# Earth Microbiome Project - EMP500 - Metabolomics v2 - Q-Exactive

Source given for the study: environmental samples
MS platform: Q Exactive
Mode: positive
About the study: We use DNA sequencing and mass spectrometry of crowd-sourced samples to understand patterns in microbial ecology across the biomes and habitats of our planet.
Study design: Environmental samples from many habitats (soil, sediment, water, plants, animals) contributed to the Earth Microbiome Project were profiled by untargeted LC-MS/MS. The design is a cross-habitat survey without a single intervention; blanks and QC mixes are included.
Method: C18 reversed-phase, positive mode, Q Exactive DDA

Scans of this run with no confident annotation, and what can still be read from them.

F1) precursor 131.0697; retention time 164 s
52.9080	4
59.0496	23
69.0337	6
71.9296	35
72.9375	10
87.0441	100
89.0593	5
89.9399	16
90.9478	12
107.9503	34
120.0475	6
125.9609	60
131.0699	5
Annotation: Tentative composition C6H11O3+. This ion alone may not settle the call. Much of the strong signal is not assigned to this ion.

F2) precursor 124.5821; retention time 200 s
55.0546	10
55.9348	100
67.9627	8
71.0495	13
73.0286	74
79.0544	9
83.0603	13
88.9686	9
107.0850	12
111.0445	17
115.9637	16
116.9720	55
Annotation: No confident match or formula.

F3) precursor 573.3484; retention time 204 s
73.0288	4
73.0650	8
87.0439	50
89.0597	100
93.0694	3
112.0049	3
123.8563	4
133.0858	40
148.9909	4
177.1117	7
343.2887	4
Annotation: Tentatively HO-PEG13-OH, OCCOCCOCCOCCOCCOCCOCCOCCOCCOCCOCCOCCOCCO (C26H54O14, [M+H-H2O]+). This ion alone may not settle the call. Confidence 0.52.
Assigned peaks: 177.1117 C8H17O4+ | 133.0858 C6H13O3+ | 89.0597 C4H9O2+ | 87.0439 C4H7O2+ | 73.0650 C4H9O+

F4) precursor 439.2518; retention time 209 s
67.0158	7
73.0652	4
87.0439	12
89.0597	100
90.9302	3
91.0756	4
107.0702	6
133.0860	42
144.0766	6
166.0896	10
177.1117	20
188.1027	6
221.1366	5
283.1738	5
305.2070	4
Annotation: Fragments with one fitting formula: 144.0766 C5H10N3O2+, 133.0860 C6H13O3+, 107.0702 C4H11O3+, 89.0597 C4H9O2+, 87.0439 C4H7O2+. Often a marker: 133.0860 (polyethylene glycol unit), 89.0597 (polyethylene glycol unit); isomers are possible.

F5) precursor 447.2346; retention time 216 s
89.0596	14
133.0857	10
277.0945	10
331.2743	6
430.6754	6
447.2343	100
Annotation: Tentative composition C23H36NaO7+. This ion alone may not settle the call. Confidence 0.65.
Assigned peaks: 447.2343 precursor | 133.0857 C6H13O3+ | 89.0596 C4H9O2+

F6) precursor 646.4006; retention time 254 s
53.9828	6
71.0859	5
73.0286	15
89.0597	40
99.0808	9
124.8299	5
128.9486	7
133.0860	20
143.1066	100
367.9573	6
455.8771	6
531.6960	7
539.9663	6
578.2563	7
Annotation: Tentative composition C29H60NO14+. Confidence 0.77.
Assigned peaks: 143.1066 C8H15O2+ | 133.0860 C6H13O3+ | 99.0808 C6H11O+ | 89.0597 C4H9O2+ | 73.0286 C3H5O2+ | 71.0859 C5H11+
Ranked candidates for C29H56O14 [M+NH4]+: CCCCCC(=O)OCCOCCOCCOCCOCCOCCOCCOCCOCCOCCOCC(=O)OC 0.06 | CCCCCC(=O)OCCOCCOCCOCCOCCOCCOCCOCCOCCOCCOCCC(=O)O 0.06 | not listed 0.88

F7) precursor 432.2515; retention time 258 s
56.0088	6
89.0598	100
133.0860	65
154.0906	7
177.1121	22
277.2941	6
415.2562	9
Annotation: Fragments with one fitting formula: 133.0860 C6H13O3+, 89.0598 C4H9O2+. Often a marker: 133.0860 (polyethylene glycol unit), 89.0598 (polyethylene glycol unit); isomers are possible.

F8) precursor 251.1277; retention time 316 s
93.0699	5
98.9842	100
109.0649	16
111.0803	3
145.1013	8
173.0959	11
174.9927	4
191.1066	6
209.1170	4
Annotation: Tentative composition C14H19O4+. Much of the strong signal is not assigned to this ion.

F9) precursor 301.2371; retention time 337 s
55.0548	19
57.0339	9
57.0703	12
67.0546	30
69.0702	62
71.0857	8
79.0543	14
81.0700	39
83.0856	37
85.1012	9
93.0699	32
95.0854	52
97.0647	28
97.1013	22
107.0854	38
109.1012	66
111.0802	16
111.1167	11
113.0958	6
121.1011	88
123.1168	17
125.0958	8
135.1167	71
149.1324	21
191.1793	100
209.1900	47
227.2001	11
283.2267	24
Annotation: Tentatively the lipid MG 14:1 (C17H32O4, [M+H]+). Confidence 0.56.
Assigned peaks: 283.2267 C17H31O3+ (H2O lost) | 227.2001 C14H27O2+ (C3H6O2 lost) | 209.1900 C14H25O+ (C3H8O3 lost) | 191.1793 C14H23+ (C3H10O4 lost) | 149.1324 C11H17+ (C6H16O4 lost) | 135.1167 C10H15+ (C7H18O4 lost) | 125.0958 C8H13O+ (C9H20O3 lost) | 123.1168 C9H15+ (C8H18O4 lost) | 121.1011 C9H13+ (C8H20O4 lost) | 113.0958 C7H13O+ (C10H20O3 lost) | 111.1167 C8H15+ (C9H18O4 lost) | 111.0802 C7H11O+ (C10H22O3 lost) | 109.1012 C8H13+ (C9H20O4 lost) | 107.0854 C8H11+ (C9H22O4 lost) | 97.1013 C7H13+ | 97.0647 C6H9O+ | 95.0854 C7H11+ | 93.0699 C7H9+ | 85.1012 C6H13+ | 83.0856 C6H11+ | 81.0700 C6H9+ | 79.0543 C6H7+ | 71.0857 C5H11+ | 69.0702 C5H9+ | 67.0546 C5H7+ | 57.0703 C4H9+ | 57.0339 C3H5O+ | 55.0548 C4H7+

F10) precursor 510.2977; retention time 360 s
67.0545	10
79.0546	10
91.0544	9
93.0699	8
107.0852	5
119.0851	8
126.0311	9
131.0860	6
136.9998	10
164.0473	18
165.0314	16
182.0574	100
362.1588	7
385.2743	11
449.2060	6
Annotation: Tentative formulas, best first: C27H45NO6P+ (score 0.53, explains 95%). If right, neutral C27H44NO6P, [M+H]+. If C27H45NO6P+: fragment formulas: 385.2743 C25H37O3+, 182.0574 C5H13NO4P+, 165.0314 C5H10O4P+, 164.0473 C5H11NO3P+, 136.9998 C3H6O4P+, 131.0860 C10H11+, 126.0311 C2H9NO3P+, 119.0851 C9H11+, 107.0852 C8H11+, 93.0699 C7H9+, 91.0544 C7H7+, 79.0546 C6H7+, 67.0545 C5H7+.
